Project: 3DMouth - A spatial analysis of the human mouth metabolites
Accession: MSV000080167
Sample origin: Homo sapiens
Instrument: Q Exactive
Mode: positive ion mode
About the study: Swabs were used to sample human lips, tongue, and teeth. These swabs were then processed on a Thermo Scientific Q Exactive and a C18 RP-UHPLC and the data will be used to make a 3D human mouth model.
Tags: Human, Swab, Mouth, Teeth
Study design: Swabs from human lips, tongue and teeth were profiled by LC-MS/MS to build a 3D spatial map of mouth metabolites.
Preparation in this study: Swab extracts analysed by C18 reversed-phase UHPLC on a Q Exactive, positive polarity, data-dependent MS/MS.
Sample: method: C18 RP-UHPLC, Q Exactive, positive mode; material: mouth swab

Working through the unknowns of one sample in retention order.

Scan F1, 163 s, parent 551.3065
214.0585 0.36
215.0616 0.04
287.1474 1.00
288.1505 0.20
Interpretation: C26H40N8NaO4+; most likely C13H20N4O2 as [2M+Na]+. No structure assigned. This ion alone may not settle the call. Confidence 0.86.

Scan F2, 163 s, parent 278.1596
83.0496 0.03
89.0601 0.05 C4H9O2+ loss of C8H15NO4
101.0600 0.02
111.0442 0.09 C6H7O2+ loss of C6H17NO4
127.0753 0.02
129.0546 0.03
133.0859 0.01
151.0963 0.01
155.0700 0.66
156.0734 0.07
173.0807 0.40
174.0839 0.04
217.1067 0.07 C10H17O5+ loss of C2H7NO
218.1104 0.01
261.1328 1.00 C12H21O6+ loss of NH3
262.1362 0.18
263.1378 0.02
Interpretation: Tentatively 1,4,7,10-tetraoxacyclohexadecane-11,16-dione, O=C1CCCCC(=O)OCCOCCOCCO1 (C12H20O6, [M+NH4]+). Confidence 0.61.
Chance of each structure for C12H20O6 [M+NH4]+: 1,4,7,10-tetraoxacyclohexadecane-11,16-dione, O=C1CCCCC(=O)OCCOCCOCCO1, p=0.61 | not listed, p=0.39

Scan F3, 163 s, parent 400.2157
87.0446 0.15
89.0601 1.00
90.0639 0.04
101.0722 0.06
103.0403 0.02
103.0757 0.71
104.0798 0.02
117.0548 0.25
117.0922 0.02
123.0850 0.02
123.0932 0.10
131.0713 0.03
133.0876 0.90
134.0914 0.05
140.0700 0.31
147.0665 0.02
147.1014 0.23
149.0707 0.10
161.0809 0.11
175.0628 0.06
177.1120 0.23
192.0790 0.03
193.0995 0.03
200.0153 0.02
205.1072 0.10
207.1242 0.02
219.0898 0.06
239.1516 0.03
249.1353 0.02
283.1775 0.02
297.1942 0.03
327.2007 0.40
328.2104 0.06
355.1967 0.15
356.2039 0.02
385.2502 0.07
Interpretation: Losses from the precursor: CH3NO to 355.1967. Low-mass fragments fit 123.0932 C7H11N2+, 117.0548 C5H9O3+, 101.0722 C4H9N2O+, 89.0601 C4H9O2+, 87.0446 C4H7O2+. Possible markers: 89.0601 (polyethylene glycol unit). Formula: undetermined. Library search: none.

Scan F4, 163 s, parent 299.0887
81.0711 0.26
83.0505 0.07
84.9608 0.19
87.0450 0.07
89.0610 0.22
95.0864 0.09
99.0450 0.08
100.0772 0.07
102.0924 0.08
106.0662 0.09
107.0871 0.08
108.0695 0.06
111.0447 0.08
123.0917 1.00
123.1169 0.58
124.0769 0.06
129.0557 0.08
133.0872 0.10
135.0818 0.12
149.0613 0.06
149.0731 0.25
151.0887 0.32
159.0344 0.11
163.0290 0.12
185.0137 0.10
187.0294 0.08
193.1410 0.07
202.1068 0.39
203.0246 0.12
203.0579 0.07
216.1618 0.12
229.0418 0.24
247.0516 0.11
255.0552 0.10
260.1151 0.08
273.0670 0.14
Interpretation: The ion is C12H20KO6+. This ion alone may not settle the call.

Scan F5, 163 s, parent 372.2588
89.0603 0.12 C4H9O2+
103.0757 1.00 C5H11O2+
104.0802 0.08
123.0932 0.21
129.0560 0.01
133.0874 0.06
147.1014 0.44 C7H15O3+
148.1067 0.02
149.0709 0.13
166.0995 0.03
167.1197 0.02
191.1292 0.02
192.0792 0.05
253.1665 0.02
271.1587 0.02
314.1649 0.09
355.2347 0.03
372.2606 0.11 precursor
Interpretation: [M+NH4]+ of C16H34O8, probably COCCOCCOCCOCCOCCOCCOCCOC. Class: Organooxygen compounds. Confidence 0.79.
Chance of each structure for C16H34O8 [M+NH4]+: COCCOCCOCCOCCOCCOCCOCCOC, p=0.79 | not listed, p=0.21

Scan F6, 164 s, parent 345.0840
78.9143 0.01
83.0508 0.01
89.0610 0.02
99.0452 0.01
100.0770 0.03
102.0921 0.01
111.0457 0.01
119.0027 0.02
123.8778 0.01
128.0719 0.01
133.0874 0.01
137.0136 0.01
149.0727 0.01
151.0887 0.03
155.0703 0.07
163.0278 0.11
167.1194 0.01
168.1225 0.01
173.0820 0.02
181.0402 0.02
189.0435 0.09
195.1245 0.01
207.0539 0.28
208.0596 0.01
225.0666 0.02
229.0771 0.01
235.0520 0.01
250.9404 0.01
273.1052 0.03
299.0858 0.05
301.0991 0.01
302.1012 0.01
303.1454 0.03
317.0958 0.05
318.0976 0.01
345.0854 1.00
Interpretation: Low-mass fragments fit 111.0457 C6H7O2+, 89.0610 C4H9O2+. Formula: undetermined. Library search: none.

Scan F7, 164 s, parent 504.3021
87.0446 0.29 C4H7O2+
89.0611 1.00 C4H9O2+
90.0640 0.05
102.0927 0.06
103.0406 0.43 C4H7O3+
103.0758 0.78 C5H11O2+
117.0563 0.40 C5H9O3+
123.0929 0.06
131.0717 0.09 C6H11O3+
133.0877 0.58
147.0666 0.05 C6H11O4+
147.1037 0.29 C7H15O3+
161.0824 0.08 C7H13O4+
177.1147 0.08
193.0999 0.04
205.1093 0.05 C9H17O5+
209.1416 0.05
333.3253 0.05
504.3037 0.06 precursor
Interpretation: C21H46NO12+; most likely C21H42O12 as [M+NH4]+. No structure assigned. Confidence 0.72.
Chance of each structure for C21H42O12 [M+NH4]+: COC(=O)COCCOCCOCCOCCOCCOCCOCCOCCOCCO, p=0.21 | not listed, p=0.79

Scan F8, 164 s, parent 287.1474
90.9768 0.01
123.1172 0.01
124.0872 0.04 C6H10N3+ loss of C7H10NNaO2
155.0702 0.02
182.1171 0.01
205.1336 0.01
206.1650 0.04 C12H20N3+ loss of CNNaO2
214.0585 0.82 C9H9N3NaO2+ loss of C4H11N
215.0619 0.10
232.0688 0.01
270.1212 0.02
287.1475 1.00 precursor
Interpretation: Best ion formula, uncertain: C13H20N4NaO2+. This ion alone may not settle the call. Confidence 0.73.
